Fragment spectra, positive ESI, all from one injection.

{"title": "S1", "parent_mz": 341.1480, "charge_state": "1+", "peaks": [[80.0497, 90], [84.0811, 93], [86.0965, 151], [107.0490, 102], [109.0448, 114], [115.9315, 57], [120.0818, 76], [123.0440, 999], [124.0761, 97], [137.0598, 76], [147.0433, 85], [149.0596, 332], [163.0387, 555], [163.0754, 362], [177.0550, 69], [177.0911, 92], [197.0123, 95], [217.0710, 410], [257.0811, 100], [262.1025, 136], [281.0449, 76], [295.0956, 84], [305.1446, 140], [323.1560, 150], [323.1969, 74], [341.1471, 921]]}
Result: Tentative composition C17H22N2NaO4+. This ion alone may not settle the call. tR 3.2 min.
Assigned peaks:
  80.0497 C5H6N+
  84.0811 C5H10N+
  86.0965 C5H12N+
  107.0490 C7H7O+
  123.0440 C7H7O2+
  124.0761 C7H10NO+
  137.0598 C8H9O2+
  147.0433 C9H7O2+
  149.0596 C9H9O2+
  163.0387 C9H7O3+
  163.0754 C10H11O2+
  177.0550 C10H9O3+
  177.0911 C11H13O2+
  217.0710 C10H12NNaO3+•
  257.0811 C15H13O4+
  341.1471 C17H22N2NaO4+ precursor

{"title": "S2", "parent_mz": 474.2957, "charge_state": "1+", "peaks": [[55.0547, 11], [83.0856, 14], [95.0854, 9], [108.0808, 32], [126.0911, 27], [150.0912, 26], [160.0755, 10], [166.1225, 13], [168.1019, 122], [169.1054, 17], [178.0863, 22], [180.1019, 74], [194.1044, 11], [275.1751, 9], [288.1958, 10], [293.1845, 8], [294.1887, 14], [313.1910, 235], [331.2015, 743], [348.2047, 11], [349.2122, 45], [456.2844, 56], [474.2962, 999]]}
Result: Candidate ion formulas, none certain: C26H40N3O5+ (94% of fragment height). The first would be C26H39N3O5 as [M+H]+. Under C26H40N3O5+: peaks explained: 456.2844 C26H38N3O4+, 349.2122 C19H29N2O4+, 331.2015 C19H27N2O3+, 313.1910 C19H25N2O2+, 180.1019 C10H14NO2+, 168.1019 C9H14NO2+, 108.0808 C7H10N+. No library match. tR 3.4 min.

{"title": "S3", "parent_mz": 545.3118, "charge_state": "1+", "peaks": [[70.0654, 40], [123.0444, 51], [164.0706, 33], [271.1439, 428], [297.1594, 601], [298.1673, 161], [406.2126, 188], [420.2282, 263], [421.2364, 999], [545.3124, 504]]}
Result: By mass alone: 123.0444 C7H7O2+. Candidate ion formulas, none certain: C32H41N4O4+ (100% of fragment height). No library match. tR 3.5 min.

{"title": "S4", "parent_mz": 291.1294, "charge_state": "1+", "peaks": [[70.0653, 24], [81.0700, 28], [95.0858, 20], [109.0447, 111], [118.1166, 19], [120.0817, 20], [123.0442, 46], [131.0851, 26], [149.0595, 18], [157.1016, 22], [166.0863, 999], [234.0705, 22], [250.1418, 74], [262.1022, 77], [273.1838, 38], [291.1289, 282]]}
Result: The ion is C19H16FN2+. This ion alone may not settle the call. Much of the strong signal is not assigned to this ion. tR 3.2 min.

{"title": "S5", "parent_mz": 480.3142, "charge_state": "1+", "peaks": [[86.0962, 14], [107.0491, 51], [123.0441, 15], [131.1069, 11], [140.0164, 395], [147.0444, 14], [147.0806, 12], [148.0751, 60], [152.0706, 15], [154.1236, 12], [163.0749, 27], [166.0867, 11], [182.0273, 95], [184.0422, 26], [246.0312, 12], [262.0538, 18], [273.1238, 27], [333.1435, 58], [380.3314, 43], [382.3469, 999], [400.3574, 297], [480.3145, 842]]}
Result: Precursor loses SO3 to 400.3574. Candidate ion formulas, none certain: C27H46NO4S+ (90% of fragment height). The first would be C27H45NO4S as [M+H]+. Under C27H46NO4S+: assigned ions: 400.3574 C27H46NO+, 382.3469 C27H44N+, 380.3314 C27H42N+, 182.0273 C8H8NO2S+, 148.0751 C9H10NO+, 140.0164 C6H6NOS+, 107.0491 C7H7O+. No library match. tR 3.6 min.

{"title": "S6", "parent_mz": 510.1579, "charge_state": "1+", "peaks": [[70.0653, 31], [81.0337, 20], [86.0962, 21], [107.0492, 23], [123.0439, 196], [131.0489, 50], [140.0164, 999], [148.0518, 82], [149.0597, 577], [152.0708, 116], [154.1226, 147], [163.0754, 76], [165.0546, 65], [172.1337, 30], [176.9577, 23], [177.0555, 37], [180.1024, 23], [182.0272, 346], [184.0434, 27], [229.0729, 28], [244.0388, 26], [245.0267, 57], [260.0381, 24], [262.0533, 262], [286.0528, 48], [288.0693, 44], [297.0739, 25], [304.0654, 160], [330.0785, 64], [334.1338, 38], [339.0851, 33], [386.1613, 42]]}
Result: By mass alone: 154.1226 C9H16NO+, 152.0708 C8H10NO2+, 123.0439 C7H7O2+. No confident formula. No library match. tR 3.5 min.

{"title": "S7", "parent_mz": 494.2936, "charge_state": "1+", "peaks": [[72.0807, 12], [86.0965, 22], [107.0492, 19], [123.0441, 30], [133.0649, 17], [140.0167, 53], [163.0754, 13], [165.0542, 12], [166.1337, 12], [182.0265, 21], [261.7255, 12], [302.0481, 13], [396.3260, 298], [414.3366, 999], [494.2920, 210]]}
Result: Tentative composition C27H44NO5S+. tR 3.5 min.
Assigned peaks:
  140.0167 C6H6NOS+
  396.3260 C27H42NO+
  414.3366 C27H44NO2+
  494.2920 C27H44NO5S+ precursor

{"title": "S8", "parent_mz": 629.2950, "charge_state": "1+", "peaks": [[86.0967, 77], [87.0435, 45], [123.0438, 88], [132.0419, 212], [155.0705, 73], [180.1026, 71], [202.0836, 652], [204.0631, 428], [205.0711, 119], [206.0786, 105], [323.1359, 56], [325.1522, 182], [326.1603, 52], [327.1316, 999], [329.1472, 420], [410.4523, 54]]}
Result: C33H42N4NaO7+; most likely C33H42N4O7 as [M+Na]+. No structure assigned. tR 3.6 min.
Assigned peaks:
  86.0967 C5H12N+
  87.0435 C4H7O2+
  123.0438 C7H7O2+
  132.0419 C6H7NNaO+
  155.0705 C8H11O3+
  180.1026 C10H14NO2+
  202.0836 C10H13NNaO2+
  204.0631 C9H11NNaO3+
  206.0786 C9H13NNaO3+
  325.1522 C17H22N2NaO3+
  326.1603 C16H24NO6+
  327.1316 C16H20N2NaO4+
  329.1472 C16H22N2NaO4+

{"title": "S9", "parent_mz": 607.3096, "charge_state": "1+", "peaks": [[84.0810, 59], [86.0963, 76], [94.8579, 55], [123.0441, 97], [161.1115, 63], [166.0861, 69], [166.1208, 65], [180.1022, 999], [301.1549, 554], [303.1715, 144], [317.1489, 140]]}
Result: Tentative composition C33H43N4O7+. tR 3.5 min.
Assigned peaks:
  84.0810 C5H10N+
  86.0963 C5H12N+
  123.0441 C7H7O2+
  166.0861 C9H12NO2+
  180.1022 C10H14NO2+
  301.1549 C17H21N2O3+
  317.1489 C17H21N2O4+

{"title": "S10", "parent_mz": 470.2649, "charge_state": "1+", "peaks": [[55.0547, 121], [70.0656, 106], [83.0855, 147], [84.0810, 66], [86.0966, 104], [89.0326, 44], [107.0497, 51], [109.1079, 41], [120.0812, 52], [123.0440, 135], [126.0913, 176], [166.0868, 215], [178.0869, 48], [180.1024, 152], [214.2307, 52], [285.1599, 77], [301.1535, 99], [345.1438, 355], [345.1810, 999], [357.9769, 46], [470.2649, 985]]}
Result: Tentative composition C26H36N3O5+. May be an in-source fragment. tR 3.2 min.
Assigned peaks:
  55.0547 C4H7+
  70.0656 C4H8N+
  83.0855 C6H11+
  84.0810 C5H10N+
  86.0966 C5H12N+
  107.0497 C7H7O+
  120.0812 C8H10N+
  123.0440 C7H7O2+
  126.0913 C7H12NO+
  166.0868 C9H12NO2+
  178.0869 C10H12NO2+
  180.1024 C10H14NO2+
  285.1599 C17H21N2O2+
  345.1438 C18H21N2O5+
  345.1810 C19H25N2O4+
  470.2649 C26H36N3O5+ precursor

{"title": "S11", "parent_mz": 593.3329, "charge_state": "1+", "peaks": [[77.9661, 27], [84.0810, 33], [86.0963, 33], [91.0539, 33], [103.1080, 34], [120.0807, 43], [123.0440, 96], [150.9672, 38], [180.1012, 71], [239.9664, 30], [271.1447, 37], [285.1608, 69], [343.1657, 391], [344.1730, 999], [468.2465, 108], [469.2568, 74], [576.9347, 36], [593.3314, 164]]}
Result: C33H45N4O6+; most likely C33H44N4O6 as [M+H]+. No structure assigned. tR 3.7 min.
Structure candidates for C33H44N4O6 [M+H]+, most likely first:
  CCC1=C(C)C(Cc2[nH]c(C=C3N=C(CC4NC(=O)C(C)C4CC)C(C)=C3CCC(=O)O)c(CCC(=O)O)c2C)NC1=O (in silico) 0.16
  none of these 0.84
Assigned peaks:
  120.0807 C8H10N+
  123.0440 C7H7O2+
  180.1012 C10H14NO2+
  285.1608 C17H21N2O2+
  343.1657 C19H23N2O4+
  344.1730 C19H24N2O4+•
  593.3314 C33H45N4O6+ precursor

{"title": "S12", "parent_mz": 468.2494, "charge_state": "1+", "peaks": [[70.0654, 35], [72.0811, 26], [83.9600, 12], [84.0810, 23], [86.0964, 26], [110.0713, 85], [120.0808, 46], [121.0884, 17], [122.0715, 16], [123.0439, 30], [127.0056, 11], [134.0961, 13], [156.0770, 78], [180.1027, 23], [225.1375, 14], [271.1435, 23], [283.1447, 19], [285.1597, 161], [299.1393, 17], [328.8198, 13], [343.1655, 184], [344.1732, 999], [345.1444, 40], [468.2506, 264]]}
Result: Tentative composition C26H34N3O5+. This scan alone may not settle the call. tR 3.1 min.
Assigned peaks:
  110.0713 C5H8N3+
  120.0808 C8H10N+
  156.0770 C6H10N3O2+
  285.1597 C17H21N2O2+
  343.1655 C19H23N2O4+
  344.1732 C19H24N2O4+•
  468.2506 C26H34N3O5+ precursor

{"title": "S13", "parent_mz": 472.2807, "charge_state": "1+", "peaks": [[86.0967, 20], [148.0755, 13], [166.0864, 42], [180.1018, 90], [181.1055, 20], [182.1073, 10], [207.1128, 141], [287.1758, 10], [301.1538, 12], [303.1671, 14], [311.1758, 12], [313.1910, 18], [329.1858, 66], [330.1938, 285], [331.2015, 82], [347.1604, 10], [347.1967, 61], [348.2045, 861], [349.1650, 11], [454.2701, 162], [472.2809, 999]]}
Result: Precursor loses H2O to 454.2701. Candidate ion formulas, none certain: C26H38N3O5+ (93% of fragment height). The first would be C26H37N3O5 as [M+H]+. Under C26H38N3O5+: assigned ions: 454.2701 C26H36N3O4+, 347.1967 C19H27N2O4+, 331.2015 C19H27N2O3+, 329.1858 C19H25N2O3+, 207.1128 C11H15N2O2+, 180.1018 C10H14NO2+, 166.0864 C9H12NO2+. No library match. tR 3.3 min.

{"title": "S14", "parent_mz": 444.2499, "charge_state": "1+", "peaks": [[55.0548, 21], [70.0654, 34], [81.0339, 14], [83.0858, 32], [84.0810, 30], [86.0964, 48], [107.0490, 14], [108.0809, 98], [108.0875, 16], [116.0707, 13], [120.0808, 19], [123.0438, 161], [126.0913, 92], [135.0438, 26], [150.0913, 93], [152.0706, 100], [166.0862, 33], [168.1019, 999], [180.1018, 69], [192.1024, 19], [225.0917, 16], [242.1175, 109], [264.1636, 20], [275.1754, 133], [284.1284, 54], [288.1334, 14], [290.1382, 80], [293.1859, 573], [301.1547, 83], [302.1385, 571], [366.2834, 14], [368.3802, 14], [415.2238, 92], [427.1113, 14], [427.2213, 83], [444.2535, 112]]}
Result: Tentative composition C24H34N3O5+. tR 3.0 min.
Assigned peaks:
  86.0964 C5H12N+
  108.0809 C7H10N+
  123.0438 C7H7O2+
  126.0913 C7H12NO+
  150.0913 C9H12NO+
  152.0706 C8H10NO2+
  168.1019 C9H14NO2+
  180.1018 C10H14NO2+
  242.1175 C15H16NO2+
  275.1754 C16H23N2O2+
  284.1284 C17H18NO3+
  290.1382 C16H20NO4+
  293.1859 C16H25N2O3+
  301.1547 C17H21N2O3+
  302.1385 C17H20NO4+
  415.2238 C23H31N2O5+
  427.2213 C24H31N2O5+
  444.2535 C24H34N3O5+ precursor

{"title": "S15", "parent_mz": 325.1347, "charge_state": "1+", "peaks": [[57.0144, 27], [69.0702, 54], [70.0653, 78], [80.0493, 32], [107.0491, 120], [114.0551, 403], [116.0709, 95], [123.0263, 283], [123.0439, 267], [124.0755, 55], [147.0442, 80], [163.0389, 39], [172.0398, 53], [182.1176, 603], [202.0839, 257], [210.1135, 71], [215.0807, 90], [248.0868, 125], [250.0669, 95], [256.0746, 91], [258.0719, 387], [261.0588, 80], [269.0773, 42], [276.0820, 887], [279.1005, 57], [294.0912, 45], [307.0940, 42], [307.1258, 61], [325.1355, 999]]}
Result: Tentatively CNCCCC1(c2ccc(F)cc2)OC(=O)c2cc(C#N)ccc21 or a related isomer (C19H17FN2O2, [M+H]+). tR 3.3 min.
Structure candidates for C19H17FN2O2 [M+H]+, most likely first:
  CNCCCC1(c2ccc(F)cc2)OC(=O)c2cc(C#N)ccc21 0.43
  CNC(=O)CCC1(c2ccc(F)cc2)OCc2cc(C#N)ccc21 0.04
  none of these 0.53
Assigned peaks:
  69.0702 C5H9+
  70.0653 C4H8N+
  107.0491 C7H7O+
  114.0551 C5H8NO2+
  116.0709 C5H10NO2+
  123.0439 C7H7O2+
  124.0755 C7H10NO+
  147.0442 C9H7O2+
  172.0398 C10H6NO2+
  215.0807 C12H11N2O2+
  248.0868 C17H11FN+
  250.0669 C16H9FNO+
  258.0719 C18H9FN+
  276.0820 C18H11FNO+
  325.1355 C19H18FN2O2+ precursor

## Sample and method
Sample origin: Homo sapiens
Instrument: Q Exactive
This injection: clinical group: rheumatoid arthritis; time: day 0 of diet; material: feces; treatment: Rox diet
Dataset: Pilot Data - Human Rheumatoid arthritis
MassIVE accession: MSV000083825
